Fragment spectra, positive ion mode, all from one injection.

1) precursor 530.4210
LOW ABUNDANCE (<10%): 248.8897 363.0568 66.0965
LESS ABUNDANT (10-50%): 234.1490 [C14H20NO2+] 498.3951 [C32H52NO3+ (loss of CH4O)]
ABUNDANT (>50%): 266.1752 [C15H24NO3+]
Assignment: Ion C33H56NO4+, likely [M+H]+ of C33H55NO4; structure open. Estimated probability 0.86. The spectrum may be mixed. RT 5.6 min. CE 23.

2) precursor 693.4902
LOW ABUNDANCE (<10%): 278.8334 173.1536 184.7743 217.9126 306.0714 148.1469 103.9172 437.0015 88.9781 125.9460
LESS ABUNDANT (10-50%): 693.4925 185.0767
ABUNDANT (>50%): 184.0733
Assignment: Ion formula probably C36H71NO9P+. What was isolated is the M+1 isotope of that ion. Estimated probability 0.80. RT 5.6 min. CE 23.

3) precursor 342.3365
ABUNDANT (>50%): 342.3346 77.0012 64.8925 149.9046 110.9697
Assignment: The ion is C21H44NO2+. A better scan would help confirm this. RT 5.6 min. CE 23.

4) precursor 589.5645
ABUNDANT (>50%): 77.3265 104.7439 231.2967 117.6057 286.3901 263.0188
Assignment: Ion formula probably C36H74N2NaO2+. This ion alone may not settle the call. Some main peaks are unassigned, so the spectrum may be mixed. RT 5.6 min. CE 23.

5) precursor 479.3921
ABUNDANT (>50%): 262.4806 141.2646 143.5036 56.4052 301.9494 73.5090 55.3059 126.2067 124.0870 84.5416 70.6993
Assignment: Ion formula probably C29H52NO4+. What was isolated is the M+1 isotope of that ion. RT 5.6 min. CE 23.

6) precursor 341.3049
LESS ABUNDANT (10-50%): 109.1012 [C8H13+] 97.1011 [C7H13+] 268.2717 81.0699 [C6H9+] 123.1166 [C9H15+] 57.0336 [C3H5O+] 86.1044 96.0886
ABUNDANT (>50%): 57.0699 [C4H9+] 71.0855 [C5H11+] 286.2819 85.1012 [C6H13+] 341.3042 [C21H41O3+ precursor] 95.0855 [C7H11+]
Assignment: Likely the lipid MG 18:0 (C21H42O4, [M+H-H2O]+). Estimated probability 0.73. RT 5.6 min. CE 23.

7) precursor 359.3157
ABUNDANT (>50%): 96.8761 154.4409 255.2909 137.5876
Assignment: The ion is C21H43O4+. This ion alone may not settle the call. Some main peaks are unassigned, so the spectrum may be mixed. RT 5.6 min. CE 23.

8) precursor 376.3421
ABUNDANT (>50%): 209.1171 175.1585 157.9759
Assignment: Ion formula probably C21H46NO4+. Some main peaks are unassigned, so the spectrum may be mixed. RT 5.6 min. CE 23.

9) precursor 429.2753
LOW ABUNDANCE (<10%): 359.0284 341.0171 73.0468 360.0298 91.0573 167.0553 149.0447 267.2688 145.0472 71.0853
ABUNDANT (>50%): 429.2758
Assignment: Likely siloxane background ion. Estimated probability 0.95. RT 5.6 min. CE 23.

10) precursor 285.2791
LESS ABUNDANT (10-50%): 103.0753 [C5H11O2+] 89.0597 83.0855 [C6H11+] 69.0698 [C5H9+]
ABUNDANT (>50%): 57.0699 [C4H9+] 71.0855 [C5H11+] 85.1011 [C6H13+]
Assignment: Tentatively stearic acid, CCCCCCCCCCCCCCCCCC(=O)O or a related isomer (C18H36O2, [M+H]+). Class: Fatty Acyls. Estimated probability 0.51. The spectrum may be mixed. RT 5.6 min. CE 23.
Candidates for C18H36O2 [M+H]+, with the chance of each: stearic acid, CCCCCCCCCCCCCCCCCC(=O)O (0.51); ethyl hexadecanoate, CCCCCCCCCCCCCCCC(=O)OCC (0.06); not listed (0.43)

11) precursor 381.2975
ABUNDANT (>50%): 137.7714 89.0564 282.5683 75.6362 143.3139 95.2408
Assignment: Ion formula probably C21H42NaO4+. This ion alone may not settle the call. Some main peaks are unassigned, so the spectrum may be mixed. RT 5.7 min. CE 23.

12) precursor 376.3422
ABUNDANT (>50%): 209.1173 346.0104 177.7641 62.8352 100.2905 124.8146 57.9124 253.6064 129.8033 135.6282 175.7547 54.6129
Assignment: Ion formula probably C21H46NO4+. Some main peaks are unassigned, so the spectrum may be mixed. RT 5.7 min. CE 23.

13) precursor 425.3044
LOW ABUNDANCE (<10%): 408.2972 382.9091 405.2715
ABUNDANT (>50%): 407.2940 [C28H39O2+ (loss of H2O)] 425.3045 [C28H41O3+ precursor]
Assignment: Ion formula probably C28H41O3+. A better scan would help confirm this. Estimated probability 0.90. RT 5.7 min. CE 23.
Candidates for C28H40O3 [M+H]+, with the chance of each: 9alpha,11alpha-dihydroxyergosta-4,6,8(14),22-tetraen-3-one, CC(C)C(C)C=CC(C)C1CCC2=C3C=CC4=CC(=O)CCC4(C)C3(O)C(O)CC21C (0.12); 9alpha,15alpha-dihydroxyergosta-4,6,8(14),22-tetraene-3-one, CC(C)C(C)C=CC(C)C1CC(O)C2=C3C=CC4=CC(=O)CCC4(C)C3(O)CCC21C (0.05); not listed (0.83)

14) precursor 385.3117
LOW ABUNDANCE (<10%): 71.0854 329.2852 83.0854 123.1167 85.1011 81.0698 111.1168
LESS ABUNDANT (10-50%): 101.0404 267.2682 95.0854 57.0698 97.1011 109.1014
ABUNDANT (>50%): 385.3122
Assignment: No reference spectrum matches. No confident formula. RT 5.7 min. CE 23.

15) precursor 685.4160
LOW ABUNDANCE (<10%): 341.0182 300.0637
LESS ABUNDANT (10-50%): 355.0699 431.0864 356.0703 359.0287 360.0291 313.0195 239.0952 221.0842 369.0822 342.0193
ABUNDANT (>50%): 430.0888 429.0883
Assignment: Likely siloxane background ion. A better scan would help confirm this. Estimated probability 0.93. RT 5.7 min. CE 23.

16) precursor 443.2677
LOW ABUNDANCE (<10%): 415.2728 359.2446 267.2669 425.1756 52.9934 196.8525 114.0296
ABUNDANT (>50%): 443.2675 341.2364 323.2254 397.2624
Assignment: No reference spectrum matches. Formula candidates: C20H45O6P2+ (71% of fragment height). Precursor loses CH2O2 to 397.2624. RT 5.7 min. CE 23.

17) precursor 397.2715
LESS ABUNDANT (10-50%): 139.8375
ABUNDANT (>50%): 127.1115 [C8H15O+] 341.2356 81.0699 [C6H9+] 323.2259 155.1429 [C10H19O+] 57.0698 [C4H9+]
Assignment: Ion formula probably C21H42KO4+. This ion alone may not settle the call. Estimated probability 0.71. RT 5.7 min. CE 23.

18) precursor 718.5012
LOW ABUNDANCE (<10%): 226.1197 676.4522
LESS ABUNDANT (10-50%): 718.5021 [C38H73NO9P+ precursor]
ABUNDANT (>50%): 184.0732 [C5H15NO4P+]
Assignment: Ion C38H73NO9P+, likely [M+H-H2O]+ of C38H74NO10P; structure open. Class: Glycerophospholipids. Estimated probability 0.72. RT 5.7 min. CE 23.

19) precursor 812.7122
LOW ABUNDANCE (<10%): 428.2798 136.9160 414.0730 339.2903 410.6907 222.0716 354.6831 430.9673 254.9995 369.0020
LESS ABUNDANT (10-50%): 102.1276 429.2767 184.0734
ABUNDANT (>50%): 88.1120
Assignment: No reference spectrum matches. No confident formula. RT 5.7 min. CE 23.

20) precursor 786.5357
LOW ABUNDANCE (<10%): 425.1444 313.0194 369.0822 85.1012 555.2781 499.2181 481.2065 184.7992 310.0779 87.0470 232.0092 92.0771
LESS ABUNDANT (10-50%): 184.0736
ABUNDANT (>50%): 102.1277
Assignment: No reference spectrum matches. No confident formula. RT 5.7 min. CE 23.

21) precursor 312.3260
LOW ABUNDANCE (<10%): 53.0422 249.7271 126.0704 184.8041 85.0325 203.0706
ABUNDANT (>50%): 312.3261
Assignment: Ion formula probably C20H42NO+. A better scan would help confirm this. RT 5.7 min. CE 23.

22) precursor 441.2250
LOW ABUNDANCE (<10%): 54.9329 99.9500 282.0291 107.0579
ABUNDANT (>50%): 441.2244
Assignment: Ion formula probably C24H34NaO6+. A better scan would help confirm this. RT 5.7 min. CE 23.

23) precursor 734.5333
LOW ABUNDANCE (<10%): 185.0764 707.7593 509.1615 576.7013
LESS ABUNDANT (10-50%): 734.5327 [C39H77NO9P+ precursor]
ABUNDANT (>50%): 184.0733 [C5H15NO4P+]
Assignment: Ion C39H77NO9P+, likely [M+H]+ of C39H76NO9P; structure open. Estimated probability 0.70. RT 5.7 min. CE 23.

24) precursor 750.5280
LOW ABUNDANCE (<10%): 351.2514
LESS ABUNDANT (10-50%): 718.4999 [C38H73NO9P+ (loss of CH4O)] 579.6613 146.0106 206.8248
ABUNDANT (>50%): 184.0732 [C5H15NO4P+]
Assignment: A weak lead: PS 33:0, C39H76NO10P, [M+H]+. Estimated probability 0.63. RT 5.7 min. CE 23.

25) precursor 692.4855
LOW ABUNDANCE (<10%): 266.9350 74.9033 432.1664 229.1046 141.1098
LESS ABUNDANT (10-50%): 692.4858 [C36H71NO9P+ precursor]
ABUNDANT (>50%): 184.0733 [C5H15NO4P+]
Assignment: Ion formula probably C36H71NO9P+. A better scan would help confirm this. Estimated probability 0.81. RT 5.7 min. CE 23.

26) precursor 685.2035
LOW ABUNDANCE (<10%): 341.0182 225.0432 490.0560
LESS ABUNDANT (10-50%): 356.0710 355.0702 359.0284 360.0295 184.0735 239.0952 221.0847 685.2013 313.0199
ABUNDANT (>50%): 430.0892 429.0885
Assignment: Likely siloxane background ion. Estimated probability 0.95. RT 5.7 min. CE 23.

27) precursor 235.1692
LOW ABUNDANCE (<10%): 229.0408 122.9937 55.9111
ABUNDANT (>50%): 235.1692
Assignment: Ion formula probably C15H23O2+. A better scan would help confirm this. RT 5.7 min. CE 23.

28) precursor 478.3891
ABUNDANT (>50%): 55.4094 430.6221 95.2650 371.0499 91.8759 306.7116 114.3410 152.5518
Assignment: Ion formula probably C29H52NO4+. Some main peaks are unassigned, so the spectrum may be mixed. RT 5.8 min. CE 23.

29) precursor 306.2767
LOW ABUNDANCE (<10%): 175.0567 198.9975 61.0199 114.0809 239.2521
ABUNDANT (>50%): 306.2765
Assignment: The ion is C18H37NNaO+. This ion alone may not settle the call. RT 5.8 min. CE 23.

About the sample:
Organism or sample type: Homo sapiens
MS platform: Thermo Orbitrap Exploris 240
Time: 72 hours post infection
Strain: HFF-hTERT fibroblasts
Treatment: mock infection
Material: cultured fibroblast cells
Run details: chromatography: Reversed phase; Phenomenex Kinetex C18 (100 x 2.1mm,2.6um); sample source: Primary human fibroblast cells (HFF)
Title: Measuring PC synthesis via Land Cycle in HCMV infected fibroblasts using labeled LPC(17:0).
